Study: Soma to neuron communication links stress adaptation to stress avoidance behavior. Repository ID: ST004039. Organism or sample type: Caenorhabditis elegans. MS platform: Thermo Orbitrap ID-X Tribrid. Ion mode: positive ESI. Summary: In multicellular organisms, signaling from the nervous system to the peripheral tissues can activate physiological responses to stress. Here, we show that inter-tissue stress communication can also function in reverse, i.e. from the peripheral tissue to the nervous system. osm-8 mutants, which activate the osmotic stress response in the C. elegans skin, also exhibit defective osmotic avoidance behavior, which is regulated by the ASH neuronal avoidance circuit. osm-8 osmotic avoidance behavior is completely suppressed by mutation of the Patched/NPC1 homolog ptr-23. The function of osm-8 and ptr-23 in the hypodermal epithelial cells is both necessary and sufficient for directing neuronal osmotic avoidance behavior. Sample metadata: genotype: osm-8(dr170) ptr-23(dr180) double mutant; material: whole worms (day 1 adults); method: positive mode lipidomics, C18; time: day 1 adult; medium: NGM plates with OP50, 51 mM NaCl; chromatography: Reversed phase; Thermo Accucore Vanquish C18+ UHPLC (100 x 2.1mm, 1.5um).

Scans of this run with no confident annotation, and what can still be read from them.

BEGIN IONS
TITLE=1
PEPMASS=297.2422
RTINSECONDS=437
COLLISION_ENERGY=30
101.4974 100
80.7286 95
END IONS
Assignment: Ion formula probably C18H33O3+. A better scan would help confirm this. Much of the strong signal is not assigned to this ion. The spectrum may be mixed.

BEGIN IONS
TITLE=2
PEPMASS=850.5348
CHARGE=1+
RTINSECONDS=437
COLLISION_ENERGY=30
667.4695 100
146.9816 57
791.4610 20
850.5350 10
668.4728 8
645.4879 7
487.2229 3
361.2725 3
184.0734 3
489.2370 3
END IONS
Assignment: C48H78NNaO8P+; most likely C48H78NO8P as [M+Na]+. No structure assigned. (p = 0.88).
Fragment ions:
- 146.9816 C2H5NaO4P+
- 645.4879 C43H65O4+
- 791.4610 C45H69NaO8P+ (loss of C3H9N)
- 850.5350 C48H78NNaO8P+ (precursor)

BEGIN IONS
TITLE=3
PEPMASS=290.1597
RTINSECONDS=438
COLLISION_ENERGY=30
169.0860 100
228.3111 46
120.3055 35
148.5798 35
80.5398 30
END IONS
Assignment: Ion formula C13H24NO6+; adduct and structure open. A better scan would help confirm this. Much of the strong signal is not assigned to this ion.

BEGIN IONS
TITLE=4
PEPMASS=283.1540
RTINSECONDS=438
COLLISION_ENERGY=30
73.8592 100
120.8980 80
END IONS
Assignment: Ion formula probably C15H23O5+. A better scan would help confirm this. Much of the strong signal is not assigned to this ion. The spectrum may be mixed.

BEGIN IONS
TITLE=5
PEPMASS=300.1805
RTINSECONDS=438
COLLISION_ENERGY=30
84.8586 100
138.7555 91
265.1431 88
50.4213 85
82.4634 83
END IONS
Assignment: Ion formula probably C15H26NO5+. A better scan would help confirm this. Much of the strong signal is not assigned to this ion.

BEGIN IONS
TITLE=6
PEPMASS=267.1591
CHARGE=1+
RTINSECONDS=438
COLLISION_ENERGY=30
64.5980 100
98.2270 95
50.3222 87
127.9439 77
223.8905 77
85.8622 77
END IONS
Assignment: Ion formula probably C15H23O4+. A better scan would help confirm this. Much of the strong signal is not assigned to this ion.

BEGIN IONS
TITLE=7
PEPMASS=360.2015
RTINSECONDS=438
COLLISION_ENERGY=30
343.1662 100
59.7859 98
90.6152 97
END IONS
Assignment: Ion formula probably C17H30NO7+. Another ion of the same compound would help confirm this. Much of the strong signal is not assigned to this ion. The spectrum may be mixed.

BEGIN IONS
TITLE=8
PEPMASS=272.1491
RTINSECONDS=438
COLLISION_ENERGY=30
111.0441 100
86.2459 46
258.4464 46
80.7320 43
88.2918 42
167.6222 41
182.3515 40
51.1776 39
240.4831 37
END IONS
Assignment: Ion formula probably C13H22NO5+. A better scan would help confirm this. Much of the strong signal is not assigned to this ion.

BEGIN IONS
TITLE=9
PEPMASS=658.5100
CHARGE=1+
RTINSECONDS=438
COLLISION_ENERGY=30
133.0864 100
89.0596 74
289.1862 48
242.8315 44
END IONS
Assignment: C33H72NO11+; most likely C33H68O11 as [M+NH4]+. No structure assigned. (p = 0.72).
Fragment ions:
- 89.0596 C4H9O2+
- 133.0864 C6H13O3+
Ranked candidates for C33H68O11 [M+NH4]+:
- C13-Alcohol-10-ethoxylate, CCCCCCCCCCCCCOCCOCCOCCOCCOCCOCCOCCOCCOCCOCCO 0.25
- none of these 0.75

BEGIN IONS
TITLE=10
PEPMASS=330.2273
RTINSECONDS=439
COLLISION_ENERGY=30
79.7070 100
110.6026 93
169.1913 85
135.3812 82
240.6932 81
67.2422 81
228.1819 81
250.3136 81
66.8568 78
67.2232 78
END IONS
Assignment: Ion formula probably C17H32NO5+. A better scan would help confirm this. Much of the strong signal is not assigned to this ion. The spectrum may be mixed.

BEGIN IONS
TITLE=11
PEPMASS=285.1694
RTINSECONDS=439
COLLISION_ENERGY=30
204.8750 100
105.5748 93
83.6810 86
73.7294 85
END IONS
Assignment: Ion formula probably C15H25O5+. A better scan would help confirm this. Much of the strong signal is not assigned to this ion.

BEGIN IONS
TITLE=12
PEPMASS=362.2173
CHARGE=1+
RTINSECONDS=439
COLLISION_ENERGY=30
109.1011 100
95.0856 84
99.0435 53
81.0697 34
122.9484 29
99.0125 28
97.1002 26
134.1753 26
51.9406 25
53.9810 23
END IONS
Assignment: Ion formula probably C17H32NO7+. A better scan would help confirm this. (p = 0.73).
Fragment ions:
- 81.0697 C6H9+
- 95.0856 C7H11+
- 97.1002 C7H13+
- 99.0435 C5H7O2+
- 109.1011 C8H13+

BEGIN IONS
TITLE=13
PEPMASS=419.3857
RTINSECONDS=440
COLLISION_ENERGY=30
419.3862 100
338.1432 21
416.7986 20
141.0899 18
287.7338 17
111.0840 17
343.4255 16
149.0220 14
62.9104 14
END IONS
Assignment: Ion formula C26H52NaO2+; adduct and structure open. Another ion of the same compound would help confirm this. Much of the strong signal is not assigned to this ion.

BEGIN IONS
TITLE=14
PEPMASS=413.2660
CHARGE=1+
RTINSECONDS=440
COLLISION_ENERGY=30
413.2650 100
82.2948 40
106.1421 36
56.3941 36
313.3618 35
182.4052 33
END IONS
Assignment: Ion formula probably C24H38NaO4+. A better scan would help confirm this. Much of the strong signal is not assigned to this ion.

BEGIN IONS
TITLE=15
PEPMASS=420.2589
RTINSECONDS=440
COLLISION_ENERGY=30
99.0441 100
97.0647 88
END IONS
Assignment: Ion formula probably C20H38NO8+. A better scan would help confirm this. (p = 0.87).
Fragment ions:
- 97.0647 C6H9O+
- 99.0441 C5H7O2+

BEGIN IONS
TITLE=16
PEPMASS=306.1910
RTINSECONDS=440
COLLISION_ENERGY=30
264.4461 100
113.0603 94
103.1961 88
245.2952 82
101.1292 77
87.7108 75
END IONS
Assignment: Ion formula probably C14H28NO6+. A better scan would help confirm this. Much of the strong signal is not assigned to this ion.

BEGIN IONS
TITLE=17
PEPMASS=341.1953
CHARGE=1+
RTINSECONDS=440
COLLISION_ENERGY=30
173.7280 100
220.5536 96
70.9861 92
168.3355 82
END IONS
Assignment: Ion formula probably C18H29O6+. A better scan would help confirm this. Much of the strong signal is not assigned to this ion.

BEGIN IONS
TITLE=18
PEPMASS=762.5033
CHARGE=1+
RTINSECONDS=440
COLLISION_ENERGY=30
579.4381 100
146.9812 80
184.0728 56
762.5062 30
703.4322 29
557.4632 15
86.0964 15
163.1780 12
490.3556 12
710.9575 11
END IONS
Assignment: Ion formula probably C41H74NNaO8P+.
Fragment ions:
- 86.0964 C5H12N+
- 146.9812 C2H5NaO4P+
- 490.3556 C30H51O3P+•
- 762.5062 C41H74NNaO8P+ (precursor)

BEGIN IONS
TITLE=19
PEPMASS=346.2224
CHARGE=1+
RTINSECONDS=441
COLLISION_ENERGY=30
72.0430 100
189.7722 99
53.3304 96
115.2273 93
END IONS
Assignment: Ion formula probably C17H32NO6+. A better scan would help confirm this. Much of the strong signal is not assigned to this ion.

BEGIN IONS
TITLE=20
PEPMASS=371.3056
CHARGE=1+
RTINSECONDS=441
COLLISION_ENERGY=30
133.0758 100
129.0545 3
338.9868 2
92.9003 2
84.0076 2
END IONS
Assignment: Ion formula probably C24H39N2O+. (p = 0.85).
Fragment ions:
- 133.0758 C8H9N2+

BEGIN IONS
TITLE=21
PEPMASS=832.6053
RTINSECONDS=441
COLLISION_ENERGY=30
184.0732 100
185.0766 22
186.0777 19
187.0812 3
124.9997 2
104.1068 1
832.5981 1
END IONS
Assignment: Tentatively the lipid PS 39:1 (C45H86NO10P, [M+H]+). A better scan would help confirm this. (p = 0.67) The spectrum may be mixed.
Fragment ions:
- 184.0732 C5H15NO4P+
- 832.5981 C45H87NO10P+ (precursor)

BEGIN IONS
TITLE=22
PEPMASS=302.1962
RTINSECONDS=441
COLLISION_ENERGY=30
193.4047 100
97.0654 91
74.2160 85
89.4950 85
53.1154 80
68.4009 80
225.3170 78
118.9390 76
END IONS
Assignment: Ion formula probably C15H28NO5+. A better scan would help confirm this. Much of the strong signal is not assigned to this ion.

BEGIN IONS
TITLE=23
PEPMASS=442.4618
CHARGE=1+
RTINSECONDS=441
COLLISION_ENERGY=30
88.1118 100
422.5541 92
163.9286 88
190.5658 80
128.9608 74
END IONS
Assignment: Ion formula probably C28H60NO2+. Much of the strong signal is not assigned to this ion.

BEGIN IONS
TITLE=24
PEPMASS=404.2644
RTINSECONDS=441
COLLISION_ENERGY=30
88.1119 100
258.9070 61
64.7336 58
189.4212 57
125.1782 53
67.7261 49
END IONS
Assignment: Ion formula probably C20H38NO7+. Another ion of the same compound would help confirm this. Much of the strong signal is not assigned to this ion. The spectrum may be mixed.

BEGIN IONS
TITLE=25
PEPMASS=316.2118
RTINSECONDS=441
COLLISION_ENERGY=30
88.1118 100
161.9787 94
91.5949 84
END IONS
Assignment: Ion formula probably C16H30NO5+. A better scan would help confirm this. Much of the strong signal is not assigned to this ion.

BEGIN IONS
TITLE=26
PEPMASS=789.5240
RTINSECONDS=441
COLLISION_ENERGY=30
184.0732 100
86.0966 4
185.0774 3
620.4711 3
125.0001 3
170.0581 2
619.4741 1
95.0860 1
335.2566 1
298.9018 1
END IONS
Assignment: Ion formula probably C45H75NO8P+. What was isolated is the M+1 isotope of that ion. (p = 0.86)

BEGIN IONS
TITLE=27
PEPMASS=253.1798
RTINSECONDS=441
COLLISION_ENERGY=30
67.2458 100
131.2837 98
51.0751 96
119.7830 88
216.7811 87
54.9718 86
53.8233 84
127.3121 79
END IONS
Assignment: Ion formula probably C15H25O3+. A better scan would help confirm this. Much of the strong signal is not assigned to this ion.

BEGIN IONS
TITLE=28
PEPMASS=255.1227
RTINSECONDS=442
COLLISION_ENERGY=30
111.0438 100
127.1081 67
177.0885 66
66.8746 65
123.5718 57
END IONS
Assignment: Ion formula probably C13H19O5+. Another ion of the same compound would help confirm this. Much of the strong signal is not assigned to this ion. The spectrum may be mixed.

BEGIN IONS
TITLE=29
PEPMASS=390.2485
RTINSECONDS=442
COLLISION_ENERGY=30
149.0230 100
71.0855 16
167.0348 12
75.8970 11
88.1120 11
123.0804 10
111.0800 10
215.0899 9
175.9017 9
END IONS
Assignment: Fragments with one fitting formula: 123.0804 C8H11O+, 111.0800 C7H11O+, 88.1120 C5H14N+, 71.0855 C5H11+.

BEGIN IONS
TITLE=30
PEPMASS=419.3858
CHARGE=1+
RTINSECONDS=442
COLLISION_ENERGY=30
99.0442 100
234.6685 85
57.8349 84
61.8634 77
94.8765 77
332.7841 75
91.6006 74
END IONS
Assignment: Ion formula C26H52NaO2+; adduct and structure open. Another ion of the same compound would help confirm this. Much of the strong signal is not assigned to this ion.

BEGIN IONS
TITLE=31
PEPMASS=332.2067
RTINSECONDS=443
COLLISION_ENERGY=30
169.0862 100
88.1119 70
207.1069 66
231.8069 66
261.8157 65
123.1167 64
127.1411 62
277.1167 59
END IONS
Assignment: Ion formula probably C16H30NO6+. A better scan would help confirm this.

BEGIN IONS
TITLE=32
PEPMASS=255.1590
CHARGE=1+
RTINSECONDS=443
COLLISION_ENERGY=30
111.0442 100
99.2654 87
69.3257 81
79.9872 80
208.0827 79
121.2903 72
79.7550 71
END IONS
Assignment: Ion formula probably C14H23O4+. A better scan would help confirm this. Much of the strong signal is not assigned to this ion. The spectrum may be mixed.

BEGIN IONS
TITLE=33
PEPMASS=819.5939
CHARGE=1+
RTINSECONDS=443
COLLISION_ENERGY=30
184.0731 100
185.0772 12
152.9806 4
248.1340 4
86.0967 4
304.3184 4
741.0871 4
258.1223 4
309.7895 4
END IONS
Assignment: Probably PC 36:2;O2, C44H84NO10P, as [M+H]+. What was isolated is the M+1 isotope of that ion. (p = 0.76)

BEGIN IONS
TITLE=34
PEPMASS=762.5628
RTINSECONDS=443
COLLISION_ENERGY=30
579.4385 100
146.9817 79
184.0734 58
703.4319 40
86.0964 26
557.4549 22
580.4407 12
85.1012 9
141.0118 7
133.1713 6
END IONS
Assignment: Tentatively the lipid PC 33:1;O (C41H80NO9P, [M+H]+). A better scan would help confirm this. (p = 0.80) The spectrum may be mixed.
Fragment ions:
- 85.1012 C6H13+
- 86.0964 C5H12N+
- 184.0734 C5H15NO4P+
- 579.4385 C31H64O7P+ (loss of C10H17NO2)
